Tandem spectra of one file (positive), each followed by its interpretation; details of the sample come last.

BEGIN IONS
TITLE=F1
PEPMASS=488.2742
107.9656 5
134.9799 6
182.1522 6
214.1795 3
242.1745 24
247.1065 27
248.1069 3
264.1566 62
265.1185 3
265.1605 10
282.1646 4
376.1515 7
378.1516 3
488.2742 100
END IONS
Tentative formulas, best first: C24H43NO7P+ (score 0.16, explains 87%). tR 11.0 min.

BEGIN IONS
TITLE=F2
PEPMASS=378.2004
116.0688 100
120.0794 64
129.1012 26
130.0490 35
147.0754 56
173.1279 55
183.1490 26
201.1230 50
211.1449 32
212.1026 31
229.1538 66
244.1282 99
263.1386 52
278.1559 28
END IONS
By mass alone: 116.0688 C5H10NO2+. tR 4.9 min.

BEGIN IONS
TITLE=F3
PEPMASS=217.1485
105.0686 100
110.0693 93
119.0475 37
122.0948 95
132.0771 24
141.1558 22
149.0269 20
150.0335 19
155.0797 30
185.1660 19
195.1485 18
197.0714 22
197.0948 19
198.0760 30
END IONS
Unknown. tR 4.8 min.

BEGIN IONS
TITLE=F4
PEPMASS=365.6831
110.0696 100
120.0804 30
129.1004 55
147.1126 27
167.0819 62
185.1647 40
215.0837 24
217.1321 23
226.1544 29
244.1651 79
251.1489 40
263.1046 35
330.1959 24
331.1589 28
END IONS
No confident match or formula. tR 4.4 min.

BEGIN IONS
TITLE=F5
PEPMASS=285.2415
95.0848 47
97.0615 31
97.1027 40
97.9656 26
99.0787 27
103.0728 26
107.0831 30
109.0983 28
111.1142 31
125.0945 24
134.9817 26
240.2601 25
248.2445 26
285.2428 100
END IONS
Tentative composition C17H33O3+. Much of the strong signal is not assigned to this ion. tR 11.4 min.

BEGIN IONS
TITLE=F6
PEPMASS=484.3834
99.1156 11 C7H15+
133.0845 100 C6H13O3+
134.0879 7
141.1628 9 C10H21+
177.1114 37 C8H17O4+
185.1906 14
221.1421 8
229.2148 14 C14H29O2+
273.2421 8
313.2734 27
314.2742 8
327.1997 13 C14H31O8+
467.3569 48 C24H51O8+ loss of NH3
484.3810 12 C24H54NO8+ precursor
END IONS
Tentatively CCCCCCCCCCOCCOCCOCCOCCOCCOCCOCCO or a related isomer (C24H50O8, [M+NH4]+). Class: Organooxygen compounds. Confidence 0.52. tR 10.2 min.
Possible structures for C24H50O8 [M+NH4]+ (probability): 52% CCCCCCCCCCOCCOCCOCCOCCOCCOCCOCCO | 4% CC(C)CCCCCCCOCCOCCOCCOCCOCCOCCOCCO | 44% none of these

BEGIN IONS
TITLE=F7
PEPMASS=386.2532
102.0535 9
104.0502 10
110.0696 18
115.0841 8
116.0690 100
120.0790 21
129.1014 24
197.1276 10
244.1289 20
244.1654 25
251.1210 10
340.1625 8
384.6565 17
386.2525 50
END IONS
By mass alone: 116.0690 C5H10NO2+, 115.0841 C5H11N2O+, 102.0535 C4H8NO2+. tR 4.9 min.

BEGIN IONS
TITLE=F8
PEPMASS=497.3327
95.0466 12
101.1048 6 C5H13N2+
124.0789 8
129.1004 40 C6H13N2O+
133.0836 8
177.1138 6
179.1429 100 C12H19O+
201.1239 14
218.1493 94
229.1554 6 C16H21O+
280.1898 28 C16H26NO3+
281.1970 7 C14H25N4O2+
479.3189 7 C25H43N4O5+ loss of H2O
497.3315 42 C25H45N4O6+ precursor
END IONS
Tentatively Luminmycin C, CCCCCCCC=CC=CC(=O)NC(C(=O)NC(CCCCN)C(=O)NC(C)C(=O)O)C(C)O or a related isomer (C25H44N4O6, [M+H]+). Class: Carboxylic acids and derivatives. Confidence 0.51. tR 7.7 min.
Possible structures for C25H44N4O6 [M+H]+ (probability): 41% Luminmycin C, CCCCCCCC=CC=CC(=O)NC(C(=O)NC(CCCCN)C(=O)NC(C)C(=O)O)C(C)O | 59% none of these

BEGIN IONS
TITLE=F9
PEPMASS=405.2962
104.0329 40 C3H6NO3+
119.0838 7 C9H11+
147.1139 7 C11H15+
250.2507 8 C17H32N+
262.2528 8 C18H32N+
280.2634 67 C18H34NO+
281.2667 14
298.2753 9
308.2580 6 C19H34NO2+ loss of CH7NO4
326.2683 100 C19H36NO3+ loss of CH5NO3
327.2711 21
344.2812 8
387.2861 17 C20H39N2O5+ loss of H2O
405.2964 5 C20H41N2O6+ precursor
END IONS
C20H41N2O6+; most likely C20H40N2O6 as [M+H]+. No structure assigned. Confidence 0.75. tR 7.4 min.

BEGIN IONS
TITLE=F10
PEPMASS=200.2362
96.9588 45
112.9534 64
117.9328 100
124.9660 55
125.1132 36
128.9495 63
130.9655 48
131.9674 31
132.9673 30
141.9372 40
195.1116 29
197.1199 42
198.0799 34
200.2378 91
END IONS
Tentative composition C13H30N+. Much of the strong signal is not assigned to this ion. tR 8.9 min.

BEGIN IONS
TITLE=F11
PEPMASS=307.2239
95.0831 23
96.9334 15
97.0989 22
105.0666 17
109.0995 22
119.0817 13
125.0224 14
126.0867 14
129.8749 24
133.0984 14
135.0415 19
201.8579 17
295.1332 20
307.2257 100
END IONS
Tentative composition C19H31O3+. The call may need more than this one scan. tR 10.6 min.

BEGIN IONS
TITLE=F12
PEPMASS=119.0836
95.0471 27
99.9442 9
100.9417 9
103.0517 100 C8H7+ loss of CH4
104.0601 61
105.0438 11
105.0635 12
106.0489 7
106.9952 5
109.9420 11
115.0521 45
116.0553 9
117.0675 36
119.0838 52 C9H11+ precursor
END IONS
Tentative composition C9H11+. Confidence 0.90. tR 8.8 min.

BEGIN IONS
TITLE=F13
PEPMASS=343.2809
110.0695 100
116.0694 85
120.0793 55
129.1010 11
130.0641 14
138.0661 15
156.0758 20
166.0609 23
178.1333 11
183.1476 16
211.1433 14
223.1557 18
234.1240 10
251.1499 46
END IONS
By mass alone: 116.0694 C5H10NO2+. tR 4.9 min.

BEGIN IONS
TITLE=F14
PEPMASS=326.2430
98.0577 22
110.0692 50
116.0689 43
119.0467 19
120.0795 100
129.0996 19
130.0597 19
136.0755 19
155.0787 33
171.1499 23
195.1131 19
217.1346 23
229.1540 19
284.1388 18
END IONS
By mass alone: 116.0689 C5H10NO2+. Tentative formulas, best first: C17H32N3O3+ (score 0.23, explains 82%). tR 4.9 min.

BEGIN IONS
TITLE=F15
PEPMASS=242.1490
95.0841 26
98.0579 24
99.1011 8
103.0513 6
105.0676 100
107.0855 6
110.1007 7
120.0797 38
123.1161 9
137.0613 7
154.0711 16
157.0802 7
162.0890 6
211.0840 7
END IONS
Tentative formulas, best first: C11H20N3O3+ (score 0.53, explains 63%). If right, neutral C11H19N3O3, [M+H]+. If C11H20N3O3+: fragments: 162.0890 C10H12NO+, 123.1161 C9H15+, 120.0797 C8H10N+, 107.0855 C8H11+, 105.0676 C8H9+, 98.0579 C5H8NO+, 95.0841 C7H11+. tR 8.1 min.

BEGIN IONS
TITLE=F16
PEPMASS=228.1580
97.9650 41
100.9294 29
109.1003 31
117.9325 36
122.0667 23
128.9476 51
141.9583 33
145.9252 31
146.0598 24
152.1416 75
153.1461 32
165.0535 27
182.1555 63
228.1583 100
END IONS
Tentative composition C12H22NO3+. Much of the strong signal is not assigned to this ion. tR 8.4 min.

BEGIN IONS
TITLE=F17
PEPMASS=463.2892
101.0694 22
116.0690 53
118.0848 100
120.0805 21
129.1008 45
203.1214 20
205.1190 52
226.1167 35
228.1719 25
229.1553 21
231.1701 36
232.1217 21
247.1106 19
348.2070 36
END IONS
By mass alone: 118.0848 C5H12NO2+, 116.0690 C5H10NO2+, 101.0694 C4H9N2O+. tR 5.2 min.

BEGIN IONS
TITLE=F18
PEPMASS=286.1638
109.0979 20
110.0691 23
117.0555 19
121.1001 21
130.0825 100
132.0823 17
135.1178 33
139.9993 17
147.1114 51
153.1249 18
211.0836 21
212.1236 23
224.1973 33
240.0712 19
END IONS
Composition C14H24NO5+; not identified further. This ion alone may not settle the call. tR 6.2 min.

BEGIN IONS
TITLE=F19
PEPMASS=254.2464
95.0844 24 C7H11+
97.0629 40 C6H9O+
97.0993 100 C7H13+
100.0740 55 C5H10NO+
107.0835 17 C8H11+
109.0990 23 C8H13+
111.0793 34 C7H11O+
114.0898 52 C6H12NO+
115.9633 17
121.0988 33 C9H13+
125.0955 37 C8H13O+
135.1145 25 C10H15+
137.1308 20 C10H17+
219.2110 33 C16H27+ loss of H2O + NH3
END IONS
A weak lead: FA 16:1 amide, C16H31NO, [M+H]+. Confidence 0.60. tR 11.2 min.

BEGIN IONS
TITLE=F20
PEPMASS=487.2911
105.0679 9 C8H9+
132.0799 25 C9H10N+
188.1430 64 C13H18N+
189.1468 10
215.1384 100 C10H19N2O3+
216.1420 20
229.1330 32 C14H17N2O+
229.1538 12 C11H21N2O3+
245.1642 50 C15H21N2O+
273.1596 51 C16H21N2O2+
274.1636 12
374.2067 44
375.2093 13
487.2906 36 C26H39N4O5+ precursor
END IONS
C26H39N4O5+; most likely C26H38N4O5 as [M+H]+. No structure assigned. Confidence 0.76. tR 6.3 min.

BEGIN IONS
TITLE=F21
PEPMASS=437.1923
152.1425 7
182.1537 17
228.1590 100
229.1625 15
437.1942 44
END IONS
Composition C24H30NaO6+; not identified further. This ion alone may not settle the call. Much of the strong signal is not assigned to this ion. tR 8.4 min.

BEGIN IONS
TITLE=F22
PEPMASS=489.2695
116.0691 44 C5H10NO2+
126.0531 9 C6H8NO2+
136.0742 84 C8H10NO+
183.1488 60 C10H19N2O+
211.1440 100
212.1470 13
233.1282 73
234.1308 10
261.1230 64
262.1260 10
279.1335 53
374.2073 48
376.1862 34
489.2701 85 C25H37N4O6+ precursor
END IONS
Tentatively CC(C)CC(N)C(=O)N1CCCC1C(=O)NC(Cc1ccc(O)cc1)C(=O)N1CCCC1C(=O)O or a related isomer (C25H36N4O6, [M+H]+). Class: Polypeptides. Confidence 0.53. tR 4.5 min.
Possible structures for C25H36N4O6 [M+H]+ (probability): 34% CC(C)CC(N)C(=O)N1CCCC1C(=O)NC(Cc1ccc(O)cc1)C(=O)N1CCCC1C(=O)O | 6% CCC(C)C(N)C(=O)N1CCCC1C(=O)NC(Cc1ccc(O)cc1)C(=O)N1CCCC1C(=O)O (in silico) | 60% none of these

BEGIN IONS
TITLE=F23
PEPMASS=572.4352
97.0985 13 C7H13+
133.0839 100 C6H13O3+
141.1627 27 C10H21+
161.1163 17 C8H17O3+
177.1123 83 C8H17O4+
185.1910 35
221.1390 24
229.2141 33 C14H29O2+
273.2439 18
371.1611 29
415.2562 13
555.4120 23
556.4203 14
572.4350 42 C28H62NO10+ precursor
END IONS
Tentative composition C28H62NO10+. Class: Organooxygen compounds. Confidence 0.86. tR 10.3 min.

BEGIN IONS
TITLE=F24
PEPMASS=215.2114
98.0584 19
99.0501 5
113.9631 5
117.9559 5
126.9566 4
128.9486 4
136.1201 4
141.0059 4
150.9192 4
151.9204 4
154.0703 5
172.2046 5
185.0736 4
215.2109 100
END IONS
Mass differences fit HNCO to 172.2046. By mass alone: 172.2046 C11H26N+. tR 9.1 min.

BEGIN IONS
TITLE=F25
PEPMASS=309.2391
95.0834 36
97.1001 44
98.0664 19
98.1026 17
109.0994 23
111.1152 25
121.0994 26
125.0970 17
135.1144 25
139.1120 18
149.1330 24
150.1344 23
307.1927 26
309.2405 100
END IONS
Tentative composition C19H33O3+. The call may need more than this one scan. tR 10.4 min.

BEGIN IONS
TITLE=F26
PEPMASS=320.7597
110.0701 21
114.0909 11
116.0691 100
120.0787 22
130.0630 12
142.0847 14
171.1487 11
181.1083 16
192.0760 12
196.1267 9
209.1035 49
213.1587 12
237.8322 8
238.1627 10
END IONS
By mass alone: 116.0691 C5H10NO2+. tR 4.8 min.

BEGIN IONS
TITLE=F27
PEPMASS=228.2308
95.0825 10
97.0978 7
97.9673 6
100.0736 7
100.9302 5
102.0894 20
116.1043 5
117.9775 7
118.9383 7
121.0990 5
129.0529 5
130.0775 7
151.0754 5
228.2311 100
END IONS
Tentative composition C14H30NO+. tR 10.9 min.

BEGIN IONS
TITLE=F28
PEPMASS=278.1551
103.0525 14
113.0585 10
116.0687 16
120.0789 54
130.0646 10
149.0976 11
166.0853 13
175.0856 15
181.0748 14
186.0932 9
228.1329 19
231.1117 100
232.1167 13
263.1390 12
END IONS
By mass alone: 116.0687 C5H10NO2+. tR 5.1 min.

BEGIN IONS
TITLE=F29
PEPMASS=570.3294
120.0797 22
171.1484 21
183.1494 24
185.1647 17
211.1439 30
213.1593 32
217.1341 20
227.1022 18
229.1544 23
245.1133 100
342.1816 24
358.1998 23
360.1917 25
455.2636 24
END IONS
No confident match or formula. tR 6.3 min.

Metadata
Sample origin: Photorhabdus
Mass spectrometer: impact
Preparation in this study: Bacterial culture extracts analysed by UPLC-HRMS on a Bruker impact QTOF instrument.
Data set: Xenorhabdus Photorhabdus GoetheUni
